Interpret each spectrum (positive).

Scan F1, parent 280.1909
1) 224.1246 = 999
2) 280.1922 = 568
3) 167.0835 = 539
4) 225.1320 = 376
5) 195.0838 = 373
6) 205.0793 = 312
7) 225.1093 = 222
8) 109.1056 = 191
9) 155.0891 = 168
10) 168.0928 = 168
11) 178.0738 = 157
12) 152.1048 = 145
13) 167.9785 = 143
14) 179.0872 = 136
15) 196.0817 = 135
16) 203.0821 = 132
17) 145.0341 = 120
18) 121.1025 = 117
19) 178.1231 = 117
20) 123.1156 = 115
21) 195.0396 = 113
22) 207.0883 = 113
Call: Ion C16H26NO3+, likely [M+H]+ of C16H25NO3; structure open. Some main peaks are unassigned, so the spectrum may be mixed. It comes off at 362 s.

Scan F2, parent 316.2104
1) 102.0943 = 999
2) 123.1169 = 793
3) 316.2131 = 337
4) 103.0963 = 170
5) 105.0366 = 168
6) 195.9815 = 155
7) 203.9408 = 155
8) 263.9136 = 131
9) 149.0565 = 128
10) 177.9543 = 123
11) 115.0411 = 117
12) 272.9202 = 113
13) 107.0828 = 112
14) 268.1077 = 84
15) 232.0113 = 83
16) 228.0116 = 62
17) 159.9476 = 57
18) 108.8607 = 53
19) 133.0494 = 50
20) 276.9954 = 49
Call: The ion is C16H30NO5+. A better scan would help confirm this. Some main peaks are unassigned, so the spectrum may be mixed. It comes off at 139 s.

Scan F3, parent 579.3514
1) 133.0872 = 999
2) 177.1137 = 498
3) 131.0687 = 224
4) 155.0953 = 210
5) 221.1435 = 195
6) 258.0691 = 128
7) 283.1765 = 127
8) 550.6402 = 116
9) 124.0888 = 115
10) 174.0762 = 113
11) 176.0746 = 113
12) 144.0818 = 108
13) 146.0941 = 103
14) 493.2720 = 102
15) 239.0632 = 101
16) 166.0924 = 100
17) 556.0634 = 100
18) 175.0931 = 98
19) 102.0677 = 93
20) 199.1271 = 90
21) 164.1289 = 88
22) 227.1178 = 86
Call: By mass alone: 164.1289 C7H18NO3+, 144.0818 C10H10N+. It comes off at 250 s.

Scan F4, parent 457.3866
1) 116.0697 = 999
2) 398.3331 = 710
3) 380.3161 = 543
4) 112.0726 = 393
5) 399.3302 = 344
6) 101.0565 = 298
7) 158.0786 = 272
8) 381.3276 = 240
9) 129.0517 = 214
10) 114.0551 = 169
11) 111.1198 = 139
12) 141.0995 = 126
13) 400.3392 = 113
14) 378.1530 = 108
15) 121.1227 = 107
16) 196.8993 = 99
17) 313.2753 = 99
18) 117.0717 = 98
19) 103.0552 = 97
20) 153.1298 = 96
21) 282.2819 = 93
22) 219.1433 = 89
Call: By mass alone: 116.0697 C5H10NO2+, 114.0551 C5H8NO2+, 103.0552 C8H7+. It comes off at 358 s.

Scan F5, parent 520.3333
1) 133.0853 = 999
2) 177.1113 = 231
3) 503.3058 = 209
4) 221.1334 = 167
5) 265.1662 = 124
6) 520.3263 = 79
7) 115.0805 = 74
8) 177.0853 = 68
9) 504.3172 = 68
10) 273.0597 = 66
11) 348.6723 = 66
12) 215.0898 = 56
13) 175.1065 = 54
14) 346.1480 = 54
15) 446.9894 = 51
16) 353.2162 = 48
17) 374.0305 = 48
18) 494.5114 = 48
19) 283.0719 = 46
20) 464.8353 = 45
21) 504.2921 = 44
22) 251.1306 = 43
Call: Likely undecaethylene glycol, OCCOCCOCCOCCOCCOCCOCCOCCOCCOCCOCCO (C22H46O12, [M+NH4]+). Class: Organooxygen compounds. (p = 0.83). It comes off at 185 s.
Annotated peaks: 503.3058 C22H47O12+ (loss of NH3); 265.1662 C12H25O6+; 221.1334 C17H17+; 177.1113 C8H17O4+; 133.0853 C6H13O3+
Structure candidates for C22H46O12 [M+NH4]+, most likely first: undecaethylene glycol, OCCOCCOCCOCCOCCOCCOCCOCCOCCOCCOCCO, p=0.83; not listed, p=0.17

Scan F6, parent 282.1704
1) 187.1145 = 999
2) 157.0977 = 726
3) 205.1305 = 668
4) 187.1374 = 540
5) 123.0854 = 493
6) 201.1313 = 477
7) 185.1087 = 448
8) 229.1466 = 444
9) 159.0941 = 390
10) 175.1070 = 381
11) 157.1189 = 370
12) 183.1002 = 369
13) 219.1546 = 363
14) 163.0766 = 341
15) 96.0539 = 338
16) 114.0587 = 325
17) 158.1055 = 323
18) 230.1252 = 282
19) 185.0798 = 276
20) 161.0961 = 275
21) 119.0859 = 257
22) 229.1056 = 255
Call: Ion C15H24NO4+, likely [M+H]+ of C15H23NO4; structure open. Some main peaks are unassigned, so the spectrum may be mixed. It comes off at 228 s.

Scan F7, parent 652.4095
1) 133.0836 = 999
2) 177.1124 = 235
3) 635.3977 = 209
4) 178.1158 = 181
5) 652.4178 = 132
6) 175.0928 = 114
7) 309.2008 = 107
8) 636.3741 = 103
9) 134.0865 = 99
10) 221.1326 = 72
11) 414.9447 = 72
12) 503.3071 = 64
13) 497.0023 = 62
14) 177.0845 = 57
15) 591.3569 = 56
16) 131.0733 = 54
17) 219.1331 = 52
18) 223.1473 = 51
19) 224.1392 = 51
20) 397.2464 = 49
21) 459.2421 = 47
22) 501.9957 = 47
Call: The ion is C28H62NO15+. Some main peaks are unassigned, so the spectrum may be mixed. It comes off at 199 s.

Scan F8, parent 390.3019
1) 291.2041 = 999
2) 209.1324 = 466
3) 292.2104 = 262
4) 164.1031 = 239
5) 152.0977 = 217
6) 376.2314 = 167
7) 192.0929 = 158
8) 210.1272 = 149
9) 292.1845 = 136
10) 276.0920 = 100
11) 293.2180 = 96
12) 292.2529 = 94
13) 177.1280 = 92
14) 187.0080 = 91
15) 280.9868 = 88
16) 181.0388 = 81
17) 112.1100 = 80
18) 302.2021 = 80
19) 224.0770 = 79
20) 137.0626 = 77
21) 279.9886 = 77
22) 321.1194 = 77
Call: Tentative formulas, best first: C21H44NO3S+, score 0.12. It comes off at 313 s.

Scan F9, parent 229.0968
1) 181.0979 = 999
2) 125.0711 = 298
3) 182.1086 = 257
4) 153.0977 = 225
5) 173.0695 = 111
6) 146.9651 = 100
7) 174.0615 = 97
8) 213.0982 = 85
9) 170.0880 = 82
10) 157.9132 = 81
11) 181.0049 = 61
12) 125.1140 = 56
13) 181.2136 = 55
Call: Tentative formulas, best first: C13H13N2O2+, score 0.21. It comes off at 135 s.

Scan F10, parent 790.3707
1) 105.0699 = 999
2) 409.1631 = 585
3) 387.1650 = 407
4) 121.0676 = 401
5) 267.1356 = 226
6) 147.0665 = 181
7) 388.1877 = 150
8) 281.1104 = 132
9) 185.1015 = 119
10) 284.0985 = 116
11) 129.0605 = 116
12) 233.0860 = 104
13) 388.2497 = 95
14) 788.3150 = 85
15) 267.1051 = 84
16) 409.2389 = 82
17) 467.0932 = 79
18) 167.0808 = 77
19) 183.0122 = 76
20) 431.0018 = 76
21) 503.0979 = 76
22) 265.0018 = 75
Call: By mass alone: 105.0699 C8H9+. It comes off at 301 s.

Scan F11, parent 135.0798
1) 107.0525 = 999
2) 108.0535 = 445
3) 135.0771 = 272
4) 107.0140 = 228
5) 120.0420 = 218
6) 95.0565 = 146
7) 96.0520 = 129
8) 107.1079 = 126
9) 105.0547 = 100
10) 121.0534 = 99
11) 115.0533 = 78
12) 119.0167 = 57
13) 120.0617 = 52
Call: Best ion formula, uncertain: C9H11O+. Some main peaks are unassigned, so the spectrum may be mixed. It comes off at 349 s.

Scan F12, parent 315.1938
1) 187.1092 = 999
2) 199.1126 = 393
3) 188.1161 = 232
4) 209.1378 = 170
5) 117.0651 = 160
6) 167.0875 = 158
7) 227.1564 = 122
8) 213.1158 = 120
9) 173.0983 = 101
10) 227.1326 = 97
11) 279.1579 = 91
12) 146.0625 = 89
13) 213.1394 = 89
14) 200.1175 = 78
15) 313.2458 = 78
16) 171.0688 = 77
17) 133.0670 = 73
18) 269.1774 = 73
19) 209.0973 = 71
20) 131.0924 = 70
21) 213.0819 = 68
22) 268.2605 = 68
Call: The ion is C20H27O3+. Some main peaks are unassigned, so the spectrum may be mixed. It comes off at 353 s.

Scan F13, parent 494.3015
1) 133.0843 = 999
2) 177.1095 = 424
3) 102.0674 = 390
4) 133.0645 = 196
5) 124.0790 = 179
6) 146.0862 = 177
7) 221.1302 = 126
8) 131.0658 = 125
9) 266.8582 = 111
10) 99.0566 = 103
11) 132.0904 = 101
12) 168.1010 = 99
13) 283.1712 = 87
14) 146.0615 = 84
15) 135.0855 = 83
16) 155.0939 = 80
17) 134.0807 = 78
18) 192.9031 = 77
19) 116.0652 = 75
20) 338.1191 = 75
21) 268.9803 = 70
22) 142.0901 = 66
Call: By mass alone: 134.0807 C5H12NO3+, 99.0566 C4H7N2O+. It comes off at 222 s.

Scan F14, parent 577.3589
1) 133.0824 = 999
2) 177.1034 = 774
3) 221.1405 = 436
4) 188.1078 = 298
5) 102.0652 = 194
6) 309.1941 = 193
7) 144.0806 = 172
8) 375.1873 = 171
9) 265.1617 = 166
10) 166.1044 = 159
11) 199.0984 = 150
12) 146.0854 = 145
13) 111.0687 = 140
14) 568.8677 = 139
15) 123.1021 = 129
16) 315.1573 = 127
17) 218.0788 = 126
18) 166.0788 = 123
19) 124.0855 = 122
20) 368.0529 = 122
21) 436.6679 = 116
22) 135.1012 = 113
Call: By mass alone: 144.0806 C10H10N+, 135.1012 C6H15O3+, 102.0652 C3H8N3O+. It comes off at 229 s.

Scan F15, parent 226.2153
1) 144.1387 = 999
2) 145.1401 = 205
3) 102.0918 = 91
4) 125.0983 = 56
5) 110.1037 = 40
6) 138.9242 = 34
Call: Tentative formulas, best first: C14H28NO+, score 0.22. It comes off at 347 s.

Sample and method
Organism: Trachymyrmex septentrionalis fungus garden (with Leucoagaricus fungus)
MS platform: maXis
Setting: North Carolina (colony collection site)
Method: UPLC C18 reversed phase, maXis Q-TOF, ESI positive
Latitude and longitude as deposited: 34.39 N, 79.00 W
Health: healthy
Extract: dichloromethane-methanol 2:1
Material: fungus garden
Dataset: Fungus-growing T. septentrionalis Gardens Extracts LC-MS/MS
